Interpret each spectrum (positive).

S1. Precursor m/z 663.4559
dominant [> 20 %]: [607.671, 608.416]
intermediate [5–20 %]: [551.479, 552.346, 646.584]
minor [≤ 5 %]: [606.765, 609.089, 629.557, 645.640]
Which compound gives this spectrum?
[M+H]+ of C42H63O4P, probably Tris(2,4-di-tert-butylphenyl)phosphate, CC(C)(C)c1ccc(OP(=O)(Oc2ccc(C(C)(C)C)cc2C(C)(C)C)Oc2ccc(C(C)(C)C)cc2C(C)(C)C)c(C(C)(C)C)c1. Likely class: Organic phosphoric acids and derivatives. This scan alone may not settle the call. (p = 0.77). tR 24.9 min.
Structure candidates for C42H63O4P [M+H]+, most likely first: Tris(2,4-di-tert-butylphenyl)phosphate, CC(C)(C)c1ccc(OP(=O)(Oc2ccc(C(C)(C)C)cc2C(C)(C)C)Oc2ccc(C(C)(C)C)cc2C(C)(C)C)c(C(C)(C)C)c1 (0.77); not listed (0.23)

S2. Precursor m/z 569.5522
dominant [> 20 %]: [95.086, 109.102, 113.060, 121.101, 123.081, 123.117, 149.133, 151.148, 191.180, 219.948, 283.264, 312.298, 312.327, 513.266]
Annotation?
Ion formula probably C36H73O4+. (p = 0.83). tR 24.9 min.
Peaks: m/z 95.086 C7H11+; m/z 109.102 C8H13+; m/z 113.060 C6H9O2+; m/z 121.101 C9H13+; m/z 123.081 C8H11O+; m/z 123.117 C9H15+; m/z 149.133 C11H17+; m/z 151.148 C11H19+; m/z 191.180 C14H23+; m/z 283.264 C18H35O2+

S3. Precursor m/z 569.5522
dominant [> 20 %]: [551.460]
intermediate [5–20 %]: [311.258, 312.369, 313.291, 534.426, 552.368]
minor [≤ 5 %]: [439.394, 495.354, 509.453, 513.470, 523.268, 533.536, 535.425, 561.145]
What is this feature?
Ion formula probably C36H73O4+. Much of the strong signal is not assigned to this ion. tR 24.9 min.

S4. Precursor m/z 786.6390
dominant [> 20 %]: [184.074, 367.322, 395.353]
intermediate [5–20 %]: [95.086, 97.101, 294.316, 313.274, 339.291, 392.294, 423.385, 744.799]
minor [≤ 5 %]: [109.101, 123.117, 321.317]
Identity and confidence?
A weak lead: PE O-40:2, C45H88NO7P, [M+H]+. (p = 0.55). tR 24.9 min.
Peaks: m/z 95.086 C7H11+; m/z 97.101 C7H13+; m/z 109.101 C8H13+; m/z 123.117 C9H15+; m/z 184.074 C5H15NO4P+; m/z 294.316 C20H40N+; m/z 313.274 C19H37O3+; m/z 321.317 C22H41O+; m/z 339.291 C21H39O3+; m/z 367.322 C23H43O3+; m/z 392.294 C20H43NO4P+; m/z 395.353 C25H47O3+; m/z 423.385 C27H51O3+

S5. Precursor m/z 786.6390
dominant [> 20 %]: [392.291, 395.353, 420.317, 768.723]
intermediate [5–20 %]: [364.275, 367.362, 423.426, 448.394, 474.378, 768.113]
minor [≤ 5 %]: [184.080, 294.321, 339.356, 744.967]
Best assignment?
Ion formula C45H89NO7P+; adduct and structure open. tR 24.9 min.

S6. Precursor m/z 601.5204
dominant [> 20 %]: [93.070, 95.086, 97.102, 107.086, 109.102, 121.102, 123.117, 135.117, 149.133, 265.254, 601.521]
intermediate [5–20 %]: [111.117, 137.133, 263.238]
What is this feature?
Likely formula C39H70O5 ([M+H-H2O]+, ion C39H69O4+). (p = 0.84). tR 25.0 min.
Peaks: m/z 93.070 C7H9+; m/z 95.086 C7H11+; m/z 97.102 C7H13+; m/z 107.086 C8H11+; m/z 109.102 C8H13+; m/z 111.117 C8H15+; m/z 121.102 C9H13+; m/z 123.117 C9H15+; m/z 135.117 C10H15+; m/z 137.133 C10H17+; m/z 149.133 C11H17+; m/z 263.238 C18H31O+; m/z 265.254 C18H33O+; m/z 601.521 C39H69O4+ precursor

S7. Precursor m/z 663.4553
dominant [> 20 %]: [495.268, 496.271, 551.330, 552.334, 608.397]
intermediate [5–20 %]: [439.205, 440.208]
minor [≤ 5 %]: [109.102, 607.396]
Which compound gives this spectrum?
[M+H]+ of C42H63O4P, probably Tris(2,4-di-tert-butylphenyl)phosphate, CC(C)(C)c1ccc(OP(=O)(Oc2ccc(C(C)(C)C)cc2C(C)(C)C)Oc2ccc(C(C)(C)C)cc2C(C)(C)C)c(C(C)(C)C)c1. tR 25.0 min.

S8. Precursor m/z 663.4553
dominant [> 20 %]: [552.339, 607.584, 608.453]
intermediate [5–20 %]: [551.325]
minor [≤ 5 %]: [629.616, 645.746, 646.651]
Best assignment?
Ion formula C42H64O4P+; adduct and structure open. This scan alone may not settle the call. Much of the strong signal is not assigned to this ion. tR 25.0 min.

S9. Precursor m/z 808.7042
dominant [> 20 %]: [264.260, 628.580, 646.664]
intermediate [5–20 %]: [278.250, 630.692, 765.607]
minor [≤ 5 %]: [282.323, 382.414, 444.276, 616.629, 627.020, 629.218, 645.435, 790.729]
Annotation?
Likely formula C49H95NO8 ([M+H-H2O]+, ion C49H94NO7+). This scan alone may not settle the call. (p = 0.90). tR 25.0 min.
Peaks: m/z 278.250 C18H32NO+; m/z 628.580 C42H76O3+•; m/z 630.692 C44H88N+ (C5H6O7 lost)

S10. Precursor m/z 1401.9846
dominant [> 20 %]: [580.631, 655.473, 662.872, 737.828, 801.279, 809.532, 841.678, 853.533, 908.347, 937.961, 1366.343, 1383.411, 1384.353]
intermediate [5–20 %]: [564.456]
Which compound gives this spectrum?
Ion formula probably C77H143O17P2+. This ion alone may not settle the call. Much of the strong signal is not assigned to this ion. tR 25.0 min.

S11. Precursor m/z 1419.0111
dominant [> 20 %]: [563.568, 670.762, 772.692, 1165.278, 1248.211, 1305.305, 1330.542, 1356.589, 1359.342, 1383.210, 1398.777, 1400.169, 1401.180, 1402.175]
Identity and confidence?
Ion formula probably C77H146NO17P2+. This scan alone may not settle the call. Much of the strong signal is not assigned to this ion. tR 25.0 min.

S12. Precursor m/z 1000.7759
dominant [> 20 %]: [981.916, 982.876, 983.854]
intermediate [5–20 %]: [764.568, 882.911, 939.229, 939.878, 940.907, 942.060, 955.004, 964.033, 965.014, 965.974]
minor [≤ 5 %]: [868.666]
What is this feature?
Ion formula probably C60H107NO8P+. This scan alone may not settle the call. Much of the strong signal is not assigned to this ion. tR 25.1 min.

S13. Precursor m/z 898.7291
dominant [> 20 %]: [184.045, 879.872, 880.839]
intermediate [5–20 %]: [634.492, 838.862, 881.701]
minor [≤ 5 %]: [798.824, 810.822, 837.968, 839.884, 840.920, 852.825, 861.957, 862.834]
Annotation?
Ion formula probably C52H101NO8P+. This scan alone may not settle the call. tR 25.1 min.

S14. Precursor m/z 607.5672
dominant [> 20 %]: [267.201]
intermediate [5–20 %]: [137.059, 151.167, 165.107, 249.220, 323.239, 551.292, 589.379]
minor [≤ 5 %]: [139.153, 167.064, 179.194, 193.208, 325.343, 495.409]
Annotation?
Ion formula C39H75O4+; adduct and structure open. This scan alone may not settle the call. Much of the strong signal is not assigned to this ion. tR 25.2 min.

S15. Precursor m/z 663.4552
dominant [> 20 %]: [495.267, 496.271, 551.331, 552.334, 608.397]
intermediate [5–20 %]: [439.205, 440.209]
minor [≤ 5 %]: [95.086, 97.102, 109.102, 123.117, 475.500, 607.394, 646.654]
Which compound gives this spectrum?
[M+H]+ of C42H63O4P, probably Tris(2,4-di-tert-butylphenyl)phosphate, CC(C)(C)c1ccc(OP(=O)(Oc2ccc(C(C)(C)C)cc2C(C)(C)C)Oc2ccc(C(C)(C)C)cc2C(C)(C)C)c(C(C)(C)C)c1. tR 25.2 min.

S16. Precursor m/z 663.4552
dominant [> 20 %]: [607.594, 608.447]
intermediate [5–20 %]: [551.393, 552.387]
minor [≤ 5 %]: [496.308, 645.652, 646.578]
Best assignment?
Ion formula C42H64O4P+; adduct and structure open. This scan alone may not settle the call. Much of the strong signal is not assigned to this ion. tR 25.2 min.

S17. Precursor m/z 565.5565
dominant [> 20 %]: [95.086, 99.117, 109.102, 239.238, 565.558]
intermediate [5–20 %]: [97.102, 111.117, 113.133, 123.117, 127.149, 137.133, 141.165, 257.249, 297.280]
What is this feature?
Ion formula probably C37H73O3+. This ion alone may not settle the call. (p = 0.65). tR 25.2 min.
Peaks: m/z 95.086 C7H11+; m/z 97.102 C7H13+; m/z 99.117 C7H15+; m/z 109.102 C8H13+; m/z 111.117 C8H15+; m/z 113.133 C8H17+; m/z 123.117 C9H15+; m/z 127.149 C9H19+; m/z 137.133 C10H17+; m/z 141.165 C10H21+; m/z 239.238 C16H31O+; m/z 257.249 C16H33O2+; m/z 297.280 C19H37O2+; m/z 565.558 C37H73O3+ precursor

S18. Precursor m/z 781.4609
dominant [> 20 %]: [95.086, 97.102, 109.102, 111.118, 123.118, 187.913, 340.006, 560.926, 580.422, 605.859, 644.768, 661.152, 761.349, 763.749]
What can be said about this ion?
Ion formula probably C38H69O16+. (p = 0.61). tR 25.2 min.
Peaks: m/z 95.086 C7H11+; m/z 97.102 C7H13+; m/z 109.102 C8H13+; m/z 111.118 C8H15+; m/z 123.118 C9H15+; m/z 340.006 C13H8O11+•
Structure candidates for C38H68O16 [M+H]+, most likely first: Halymecin G, CCCCCC(CC(CC(=O)OC(CCCCC)CC(O)CC(=O)OC(CCCCC)CC(O)CC(=O)O)OC1OC(CO)C(O)C(O)C1O)OC(C)=O (0.13); not listed (0.87)

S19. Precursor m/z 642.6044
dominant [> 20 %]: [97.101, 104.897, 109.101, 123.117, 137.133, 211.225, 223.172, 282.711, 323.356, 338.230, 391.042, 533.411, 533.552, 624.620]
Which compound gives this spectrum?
Ion formula C39H80NO5+; adduct and structure open. tR 25.2 min.

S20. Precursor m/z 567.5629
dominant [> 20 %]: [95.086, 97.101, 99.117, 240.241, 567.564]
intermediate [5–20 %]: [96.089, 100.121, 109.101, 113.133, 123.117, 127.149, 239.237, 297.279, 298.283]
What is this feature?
Fragments with one fitting formula: 127.149 C9H19+, 123.117 C9H15+, 113.133 C8H17+, 109.101 C8H13+, 99.117 C7H15+, 97.101 C7H13+, 95.086 C7H11+. Formula: undetermined. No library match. tR 25.3 min.

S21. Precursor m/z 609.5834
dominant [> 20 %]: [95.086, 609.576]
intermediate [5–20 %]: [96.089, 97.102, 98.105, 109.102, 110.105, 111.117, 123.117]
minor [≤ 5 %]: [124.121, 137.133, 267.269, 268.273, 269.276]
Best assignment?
Fragments with one fitting formula: 137.133 C10H17+, 123.117 C9H15+, 111.117 C8H15+, 109.102 C8H13+, 97.102 C7H13+, 95.086 C7H11+. Tentative formulas, best first: C39H77O4+ (score 0.47, explains 56%). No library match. tR 25.3 min.

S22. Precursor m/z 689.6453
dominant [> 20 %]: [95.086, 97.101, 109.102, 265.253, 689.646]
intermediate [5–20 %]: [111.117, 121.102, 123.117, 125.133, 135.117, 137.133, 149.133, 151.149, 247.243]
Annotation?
Ion formula probably C45H85O4+. tR 25.3 min.
Peaks: m/z 95.086 C7H11+; m/z 97.101 C7H13+; m/z 109.102 C8H13+; m/z 111.117 C8H15+; m/z 121.102 C9H13+; m/z 123.117 C9H15+; m/z 125.133 C9H17+; m/z 135.117 C10H15+; m/z 137.133 C10H17+; m/z 149.133 C11H17+; m/z 151.149 C11H19+; m/z 247.243 C18H31+; m/z 265.253 C18H33O+; m/z 689.646 C45H85O4+ precursor

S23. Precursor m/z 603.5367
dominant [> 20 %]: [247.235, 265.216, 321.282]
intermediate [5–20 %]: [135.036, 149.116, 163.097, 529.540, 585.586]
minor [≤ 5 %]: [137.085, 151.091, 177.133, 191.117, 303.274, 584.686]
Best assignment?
Ion formula probably C39H71O4+. tR 25.3 min.

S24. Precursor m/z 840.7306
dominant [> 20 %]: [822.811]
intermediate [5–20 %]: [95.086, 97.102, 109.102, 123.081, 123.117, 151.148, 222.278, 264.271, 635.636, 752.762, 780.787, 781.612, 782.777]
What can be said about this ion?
Ion formula probably C50H98NO8+. tR 25.4 min.

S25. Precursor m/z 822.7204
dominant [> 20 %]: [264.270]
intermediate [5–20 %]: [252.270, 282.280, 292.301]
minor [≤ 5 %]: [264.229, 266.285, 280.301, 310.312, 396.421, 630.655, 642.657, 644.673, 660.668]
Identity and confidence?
A weak lead: HexCer 44:1;O2, C50H97NO8, [M+H-H2O]+. (p = 0.51). tR 25.4 min.
Peaks: m/z 252.270 C17H34N+; m/z 264.270 C18H34N+; m/z 282.280 C18H36NO+; m/z 292.301 C20H38N+; m/z 644.673 C44H86NO+ (C6H10O6 lost)

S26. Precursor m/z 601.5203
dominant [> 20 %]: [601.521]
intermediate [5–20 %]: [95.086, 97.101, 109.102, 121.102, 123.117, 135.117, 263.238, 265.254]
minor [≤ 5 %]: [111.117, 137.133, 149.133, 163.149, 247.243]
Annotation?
Likely formula C39H70O5 ([M+H-H2O]+, ion C39H69O4+). (p = 0.84). tR 25.4 min.
Peaks: m/z 95.086 C7H11+; m/z 97.101 C7H13+; m/z 109.102 C8H13+; m/z 111.117 C8H15+; m/z 121.102 C9H13+; m/z 123.117 C9H15+; m/z 135.117 C10H15+; m/z 137.133 C10H17+; m/z 149.133 C11H17+; m/z 163.149 C12H19+; m/z 247.243 C18H31+; m/z 263.238 C18H31O+; m/z 265.254 C18H33O+; m/z 601.521 C39H69O4+ precursor

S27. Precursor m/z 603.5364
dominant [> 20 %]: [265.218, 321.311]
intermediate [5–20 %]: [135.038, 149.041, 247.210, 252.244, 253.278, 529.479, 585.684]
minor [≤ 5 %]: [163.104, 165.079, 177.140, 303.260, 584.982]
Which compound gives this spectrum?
Ion formula probably C39H71O4+. (p = 0.81). tR 25.5 min.
Peaks: m/z 265.218 C17H29O2+

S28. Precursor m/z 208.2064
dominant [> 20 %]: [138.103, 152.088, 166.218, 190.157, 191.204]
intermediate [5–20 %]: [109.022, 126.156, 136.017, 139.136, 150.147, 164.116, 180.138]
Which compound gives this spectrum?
Ion formula probably C14H26N+. Much of the strong signal is not assigned to this ion. tR 25.5 min.

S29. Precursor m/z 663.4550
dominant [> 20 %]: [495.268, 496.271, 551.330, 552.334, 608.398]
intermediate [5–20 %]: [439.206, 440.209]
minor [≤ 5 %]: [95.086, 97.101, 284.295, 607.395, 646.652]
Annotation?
[M+H]+ of C42H63O4P, probably Tris(2,4-di-tert-butylphenyl)phosphate, CC(C)(C)c1ccc(OP(=O)(Oc2ccc(C(C)(C)C)cc2C(C)(C)C)Oc2ccc(C(C)(C)C)cc2C(C)(C)C)c(C(C)(C)C)c1. tR 25.5 min.

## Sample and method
Species: Homo sapiens
Acquired on: LTQ Orbitrap Velos
Preparation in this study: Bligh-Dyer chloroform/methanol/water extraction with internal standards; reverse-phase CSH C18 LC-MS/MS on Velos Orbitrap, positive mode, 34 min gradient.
Sample metadata: material: cells; strain: HEK293T-ACE2; time: 24 h; treatment: mock infection
Title: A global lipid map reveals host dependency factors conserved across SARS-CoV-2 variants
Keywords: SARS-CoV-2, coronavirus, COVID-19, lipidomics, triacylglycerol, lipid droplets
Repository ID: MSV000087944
